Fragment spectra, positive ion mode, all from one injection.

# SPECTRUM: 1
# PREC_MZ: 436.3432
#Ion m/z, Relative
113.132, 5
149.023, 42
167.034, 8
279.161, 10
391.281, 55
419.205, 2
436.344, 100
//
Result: Best ion formula, uncertain: C26H46NO4+. This scan alone may not settle the call. Eluted at 3.4 min.

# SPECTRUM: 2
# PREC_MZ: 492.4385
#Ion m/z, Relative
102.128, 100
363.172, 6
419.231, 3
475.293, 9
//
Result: Small ions: 102.128 C6H16N+. Formula candidates: C31H58NO3+, score 0.51. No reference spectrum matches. Eluted at 3.7 min.

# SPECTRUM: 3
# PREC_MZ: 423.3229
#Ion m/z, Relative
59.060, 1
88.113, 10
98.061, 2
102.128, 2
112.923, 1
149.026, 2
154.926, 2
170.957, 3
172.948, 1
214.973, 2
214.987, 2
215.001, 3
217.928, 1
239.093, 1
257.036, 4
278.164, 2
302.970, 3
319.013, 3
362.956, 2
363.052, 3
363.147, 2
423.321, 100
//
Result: Small ions: 102.128 C6H16N+, 98.061 C5H8NO+, 59.060 C2H7N2+. Formula: undetermined. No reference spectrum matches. Eluted at 3.8 min.

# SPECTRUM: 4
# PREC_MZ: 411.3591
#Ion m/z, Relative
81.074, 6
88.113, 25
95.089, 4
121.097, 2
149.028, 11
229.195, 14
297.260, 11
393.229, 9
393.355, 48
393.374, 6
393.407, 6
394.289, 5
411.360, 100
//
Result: Best ion formula, uncertain: C29H47O+. This scan alone may not settle the call. Eluted at 4.7 min.

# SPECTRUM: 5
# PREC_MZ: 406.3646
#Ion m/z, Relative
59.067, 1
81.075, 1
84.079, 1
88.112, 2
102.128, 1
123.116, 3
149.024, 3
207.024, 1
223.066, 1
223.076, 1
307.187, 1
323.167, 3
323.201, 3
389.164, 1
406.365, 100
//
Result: Ion formula C24H49NNaO2+; adduct and structure open. Another ion of the same compound would help confirm this. Eluted at 5.0 min.

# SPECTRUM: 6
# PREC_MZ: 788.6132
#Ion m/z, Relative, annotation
184.073, 18, C5H15NO4P+
599.503, 10, 
601.522, 4, 
602.520, 8, 
603.525, 65, C38H69NO4+•
728.407, 10, 
788.614, 100, C44H87NO8P+ (precursor)
//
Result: A weak lead: PC 36:1, C44H86NO8P, [M+H]+. Estimated probability 0.64. Eluted at 5.2 min.

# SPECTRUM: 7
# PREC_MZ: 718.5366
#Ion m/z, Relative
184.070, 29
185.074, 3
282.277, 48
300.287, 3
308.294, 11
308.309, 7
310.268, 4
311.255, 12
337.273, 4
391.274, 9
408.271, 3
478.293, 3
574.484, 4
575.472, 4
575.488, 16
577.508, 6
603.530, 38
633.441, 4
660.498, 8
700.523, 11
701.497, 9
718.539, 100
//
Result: Ion formula C39H77NO8P+; adduct and structure open. This scan alone may not settle the call. Eluted at 5.3 min.

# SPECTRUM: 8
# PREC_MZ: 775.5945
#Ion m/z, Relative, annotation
184.073, 27, C5H15NO4P+
589.514, 12, 
590.519, 100, 
//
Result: A weak lead: PC 34:2, C42H80NO8P, [M+NH4]+. Estimated probability 0.61. Eluted at 5.4 min.

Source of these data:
Organism: Mus musculus
Study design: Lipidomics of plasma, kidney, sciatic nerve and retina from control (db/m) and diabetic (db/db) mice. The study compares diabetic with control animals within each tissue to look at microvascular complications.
Sample metadata: health: diabetic; material: sciatic nerve; genotype: db/db; enos background: +/+
Study: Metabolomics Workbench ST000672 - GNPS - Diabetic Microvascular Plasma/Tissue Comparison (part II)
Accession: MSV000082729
